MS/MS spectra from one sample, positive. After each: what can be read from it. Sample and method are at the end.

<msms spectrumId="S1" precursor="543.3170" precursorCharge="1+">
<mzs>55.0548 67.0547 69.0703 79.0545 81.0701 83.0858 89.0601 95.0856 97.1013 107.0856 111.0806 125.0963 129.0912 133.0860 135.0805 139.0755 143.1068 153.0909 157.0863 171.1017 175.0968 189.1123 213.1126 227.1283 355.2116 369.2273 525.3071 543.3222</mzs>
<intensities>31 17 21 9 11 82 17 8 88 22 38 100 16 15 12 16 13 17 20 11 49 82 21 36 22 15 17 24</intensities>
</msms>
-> Tentative composition C28H47O10+. A better scan would help confirm this. (p = 0.86). Observed at 269 s.

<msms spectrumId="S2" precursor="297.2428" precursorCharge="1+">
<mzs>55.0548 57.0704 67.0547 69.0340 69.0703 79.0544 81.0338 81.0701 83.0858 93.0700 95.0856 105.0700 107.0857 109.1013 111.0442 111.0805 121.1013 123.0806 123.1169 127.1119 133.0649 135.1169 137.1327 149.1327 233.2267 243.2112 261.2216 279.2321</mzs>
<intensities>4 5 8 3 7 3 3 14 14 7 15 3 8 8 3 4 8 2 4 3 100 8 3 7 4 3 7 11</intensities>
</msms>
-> Composition C18H33O3+; not identified further. A better scan would help confirm this. (p = 0.94). Observed at 268 s.

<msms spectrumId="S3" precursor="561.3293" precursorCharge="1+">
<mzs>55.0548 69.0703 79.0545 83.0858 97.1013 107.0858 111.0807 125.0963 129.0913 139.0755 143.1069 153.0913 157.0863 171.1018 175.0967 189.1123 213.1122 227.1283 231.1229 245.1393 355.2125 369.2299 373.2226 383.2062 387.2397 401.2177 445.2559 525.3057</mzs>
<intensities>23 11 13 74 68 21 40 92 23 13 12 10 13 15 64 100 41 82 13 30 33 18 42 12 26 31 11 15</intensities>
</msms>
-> Fragments: 227.1283 C12H19O4+, 189.1123 C9H17O4+, 125.0963 C8H13O+, 83.0858 C6H11+. Tentative composition C28H49O11+. Observed at 269 s.

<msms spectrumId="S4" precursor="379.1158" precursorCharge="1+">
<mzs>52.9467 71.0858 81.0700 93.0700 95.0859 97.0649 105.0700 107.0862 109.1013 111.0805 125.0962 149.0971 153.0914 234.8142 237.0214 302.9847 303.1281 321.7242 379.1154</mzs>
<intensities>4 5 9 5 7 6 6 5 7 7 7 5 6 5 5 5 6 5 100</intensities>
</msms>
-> Main product ions: 125.0962 C8H13O+, 111.0805 C7H11O+, 109.1013 C8H13+, 81.0700 C6H9+. Tentative composition C20H20NaO6+. (p = 0.55). Observed at 274 s.

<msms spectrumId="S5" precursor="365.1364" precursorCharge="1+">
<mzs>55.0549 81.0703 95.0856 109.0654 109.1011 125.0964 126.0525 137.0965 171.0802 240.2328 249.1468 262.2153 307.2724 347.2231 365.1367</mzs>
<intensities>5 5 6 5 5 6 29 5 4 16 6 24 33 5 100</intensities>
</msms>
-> Tentative composition C20H22NaO5+. A better scan would help confirm this. Observed at 273 s.

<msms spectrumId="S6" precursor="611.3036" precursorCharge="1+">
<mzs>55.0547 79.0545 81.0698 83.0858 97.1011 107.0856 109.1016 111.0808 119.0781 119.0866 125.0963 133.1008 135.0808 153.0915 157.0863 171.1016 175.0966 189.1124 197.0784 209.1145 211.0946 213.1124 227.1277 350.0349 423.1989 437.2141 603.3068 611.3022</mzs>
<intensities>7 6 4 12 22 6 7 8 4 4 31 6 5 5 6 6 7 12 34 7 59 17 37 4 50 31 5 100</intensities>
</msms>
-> Peaks explained: 437.2141 C21H34NaO8+, 423.1989 C20H32NaO8+, 227.1277 C12H19O4+, 211.0946 C9H16NaO4+, 197.0784 C8H14NaO4+, 125.0963 C8H13O+. Tentative composition C29H48NaO12+. Observed at 275 s.

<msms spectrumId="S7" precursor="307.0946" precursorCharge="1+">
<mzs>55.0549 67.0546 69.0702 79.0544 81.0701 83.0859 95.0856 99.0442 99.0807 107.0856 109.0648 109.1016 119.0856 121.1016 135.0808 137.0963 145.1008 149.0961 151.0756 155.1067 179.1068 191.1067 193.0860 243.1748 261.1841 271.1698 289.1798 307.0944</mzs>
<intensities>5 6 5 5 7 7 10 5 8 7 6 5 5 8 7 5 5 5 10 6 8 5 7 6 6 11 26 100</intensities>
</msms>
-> Ion C17H16NaO4+, likely [M+Na]+ of C17H16O4; structure open. A better scan would help confirm this. (p = 0.70). Observed at 273 s.

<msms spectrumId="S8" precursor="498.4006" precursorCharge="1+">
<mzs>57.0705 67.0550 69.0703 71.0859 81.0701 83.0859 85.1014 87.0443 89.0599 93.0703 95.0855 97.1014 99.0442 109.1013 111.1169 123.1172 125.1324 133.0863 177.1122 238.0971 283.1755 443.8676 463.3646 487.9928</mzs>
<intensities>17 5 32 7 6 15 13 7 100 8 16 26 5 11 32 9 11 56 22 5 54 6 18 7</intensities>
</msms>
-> Main product ions: 283.1755 C12H27O7+, 133.0863 C6H13O3+, 89.0599 C4H9O2+. Tentatively CCCCCCCCCCCOCCOCCOCCOCCOCCOCCOCCO or a related isomer (C25H52O8, [M+NH4]+). (p = 0.52). Observed at 270 s.
Ranked candidates for C25H52O8 [M+NH4]+: CCCCCCCCCCCC(O)COCCOCCOCCOCCOCCOCCO (in silico): 10%; CCCCCCCCCCCOCCOCCOCCOCCOCCOCCOCCO: 4%; something else: 86%

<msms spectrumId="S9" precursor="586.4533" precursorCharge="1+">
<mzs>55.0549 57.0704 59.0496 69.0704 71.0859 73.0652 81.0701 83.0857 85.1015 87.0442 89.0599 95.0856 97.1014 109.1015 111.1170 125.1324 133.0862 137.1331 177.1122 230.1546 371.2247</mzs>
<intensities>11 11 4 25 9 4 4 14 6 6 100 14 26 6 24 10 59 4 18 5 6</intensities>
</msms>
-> Tentatively CCCCCCCCCCCOCCOCCOCCOCCOCCOCCOCCOCCOCCO or a related isomer (C29H60O10, [M+NH4]+). (p = 0.52). Observed at 271 s.
Ranked candidates for C29H60O10 [M+NH4]+: CCCCCCCCCCCC(O)COCCOCCOCCOCCOCCOCCOCCOCCO (in silico): 11%; CCCCCCCCCCCOCCOCCOCCOCCOCCOCCOCCOCCOCCO: 5%; something else: 84%

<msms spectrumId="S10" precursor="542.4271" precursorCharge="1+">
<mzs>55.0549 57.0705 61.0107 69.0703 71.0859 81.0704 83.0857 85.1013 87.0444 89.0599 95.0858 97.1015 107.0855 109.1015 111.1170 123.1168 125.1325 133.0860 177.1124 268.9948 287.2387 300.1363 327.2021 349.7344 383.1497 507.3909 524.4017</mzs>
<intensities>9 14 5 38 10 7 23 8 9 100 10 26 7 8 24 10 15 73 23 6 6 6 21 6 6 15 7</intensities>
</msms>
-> Ion C27H60NO9+, likely [M+NH4]+ of C27H56O9; structure open. Likely class: Organooxygen compounds. (p = 0.97). Observed at 272 s.
Ranked candidates for C27H56O9 [M+NH4]+: CCCCCCCCCCCC(O)COCCOCCOCCOCCOCCOCCOCCO (in silico): 9%; CCCCCCCCCCCCOCOCCOCCOCCOCCOCCOCCOCCO: 5%; something else: 86%

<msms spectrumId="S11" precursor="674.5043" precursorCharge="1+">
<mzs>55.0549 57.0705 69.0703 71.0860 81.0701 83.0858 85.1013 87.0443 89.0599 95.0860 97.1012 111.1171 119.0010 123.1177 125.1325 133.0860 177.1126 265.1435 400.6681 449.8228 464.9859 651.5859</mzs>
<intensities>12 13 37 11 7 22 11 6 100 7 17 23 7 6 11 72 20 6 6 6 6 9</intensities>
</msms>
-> Fragments: 133.0860 C6H13O3+, 89.0599 C4H9O2+. Tentatively CCCCCCCCCCCOCCOCCOCCOCCOCCOCCOCCOCCOCCOCCOCCO or a related isomer (C33H68O12, [M+NH4]+). (p = 0.51). Observed at 272 s.

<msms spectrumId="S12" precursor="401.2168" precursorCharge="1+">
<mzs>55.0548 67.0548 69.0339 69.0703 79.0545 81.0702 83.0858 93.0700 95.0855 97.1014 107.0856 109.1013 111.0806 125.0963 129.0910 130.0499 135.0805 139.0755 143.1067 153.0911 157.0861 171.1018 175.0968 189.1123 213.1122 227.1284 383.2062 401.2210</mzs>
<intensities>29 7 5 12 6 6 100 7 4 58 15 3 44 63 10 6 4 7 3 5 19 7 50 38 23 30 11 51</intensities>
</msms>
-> Candidate ion formulas, none certain: C20H33O8+ (100% of fragment height). If C20H33O8+: fragments: 175.0968 C8H15O4+, 125.0963 C8H13O+, 97.1014 C7H13+, 83.0858 C6H11+. Losses from the precursor: H2O to 383.2062. Observed at 274 s.

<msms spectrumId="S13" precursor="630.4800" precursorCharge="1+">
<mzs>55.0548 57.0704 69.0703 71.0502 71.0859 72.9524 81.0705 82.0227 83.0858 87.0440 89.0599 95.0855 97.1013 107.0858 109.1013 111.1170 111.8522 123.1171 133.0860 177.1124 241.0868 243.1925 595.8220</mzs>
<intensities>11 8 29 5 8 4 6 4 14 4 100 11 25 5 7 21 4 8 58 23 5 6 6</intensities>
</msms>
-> Tentatively CCCCCCCCCCCOCCOCCOCCOCCOCCOCCOCCOCCOCCOCCO or a related isomer (C31H64O11, [M+NH4]+). (p = 0.52). Observed at 272 s.
Ranked candidates for C31H64O11 [M+NH4]+: CCCCCCCCCCCC(O)COCCOCCOCCOCCOCCOCCOCCOCCOCCO (in silico): 7%; CCCCCCCCCCCOCCOCCOCCOCCOCCOCCOCCOCCOCCOCCO: 3%; something else: 90%

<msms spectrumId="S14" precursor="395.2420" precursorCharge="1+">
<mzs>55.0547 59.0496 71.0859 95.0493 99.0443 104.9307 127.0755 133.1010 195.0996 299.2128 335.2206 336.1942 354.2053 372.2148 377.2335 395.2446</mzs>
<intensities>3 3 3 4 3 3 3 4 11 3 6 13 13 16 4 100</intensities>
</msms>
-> Losses from the precursor: C2H4O2 to 335.2206. Small ions: 133.1010 C10H13+, 127.0755 C7H11O2+, 99.0443 C5H7O2+, 95.0493 C6H7O+, 71.0859 C5H11+, 59.0496 C3H7O+, 55.0547 C4H7+. Observed at 269 s.

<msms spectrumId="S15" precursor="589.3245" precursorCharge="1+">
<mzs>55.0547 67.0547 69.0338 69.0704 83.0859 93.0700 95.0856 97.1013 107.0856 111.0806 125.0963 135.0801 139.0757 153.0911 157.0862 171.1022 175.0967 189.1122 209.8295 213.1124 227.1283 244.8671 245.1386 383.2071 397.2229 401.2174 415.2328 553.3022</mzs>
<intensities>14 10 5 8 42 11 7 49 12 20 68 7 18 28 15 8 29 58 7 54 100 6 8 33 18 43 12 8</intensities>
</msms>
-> Main product ions: 227.1283 C12H19O4+, 125.0963 C8H13O+. Tentative composition C29H49O12+. Observed at 274 s.

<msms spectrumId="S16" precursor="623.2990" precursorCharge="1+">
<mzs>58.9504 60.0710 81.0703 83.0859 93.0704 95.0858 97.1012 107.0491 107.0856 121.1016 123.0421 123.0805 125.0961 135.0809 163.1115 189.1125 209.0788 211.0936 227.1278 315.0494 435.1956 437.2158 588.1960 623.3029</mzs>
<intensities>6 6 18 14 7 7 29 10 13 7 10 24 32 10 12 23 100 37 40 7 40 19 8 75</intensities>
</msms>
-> Small ions: 135.0809 C9H11O+, 125.0961 C8H13O+, 123.0805 C8H11O+, 107.0856 C8H11+, 107.0491 C7H7O+, 97.1012 C7H13+, 83.0859 C6H11+, 81.0703 C6H9+. Observed at 276 s.

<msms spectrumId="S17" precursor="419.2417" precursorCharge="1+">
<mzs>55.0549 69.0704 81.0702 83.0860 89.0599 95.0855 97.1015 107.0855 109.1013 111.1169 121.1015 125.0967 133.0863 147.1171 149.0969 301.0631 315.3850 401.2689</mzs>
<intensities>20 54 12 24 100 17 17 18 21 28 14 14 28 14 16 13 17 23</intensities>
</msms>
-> Tentative composition C22H36NaO6+. A better scan would help confirm this. (p = 0.63). Observed at 266 s.

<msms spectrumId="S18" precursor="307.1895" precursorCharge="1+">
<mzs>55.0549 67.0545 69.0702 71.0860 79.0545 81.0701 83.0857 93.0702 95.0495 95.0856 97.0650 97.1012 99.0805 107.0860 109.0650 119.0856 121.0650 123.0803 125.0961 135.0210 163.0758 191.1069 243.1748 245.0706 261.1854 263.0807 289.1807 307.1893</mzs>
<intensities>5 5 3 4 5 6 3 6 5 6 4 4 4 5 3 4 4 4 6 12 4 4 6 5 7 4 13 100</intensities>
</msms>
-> Tentative composition C18H27O4+. A better scan would help confirm this. (p = 0.66). Observed at 267 s.

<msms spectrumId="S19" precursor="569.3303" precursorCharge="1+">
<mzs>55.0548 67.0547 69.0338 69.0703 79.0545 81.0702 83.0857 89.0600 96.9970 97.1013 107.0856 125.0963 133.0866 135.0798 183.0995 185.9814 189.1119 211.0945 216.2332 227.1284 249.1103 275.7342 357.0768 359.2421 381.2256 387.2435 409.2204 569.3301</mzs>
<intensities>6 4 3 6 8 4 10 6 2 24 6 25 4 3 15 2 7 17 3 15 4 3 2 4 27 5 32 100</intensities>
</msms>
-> Fragments: 409.2204 C20H34NaO7+, 381.2256 C19H34NaO6+. Tentative composition C28H50NaO10+. Observed at 274 s.

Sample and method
Sample origin: Homo sapiens
MS platform: Q Exactive
Preparation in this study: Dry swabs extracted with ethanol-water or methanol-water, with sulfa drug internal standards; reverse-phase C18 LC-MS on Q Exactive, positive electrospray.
Material: skin swab
Clinical group: Staphylococcus aureus device infection
Treatment: bacteriophage therapy with antibiotics
Method: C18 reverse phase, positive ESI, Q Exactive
Time: day 5
Extract: ethanol-water (1:1)
Dataset: Bacteriophage
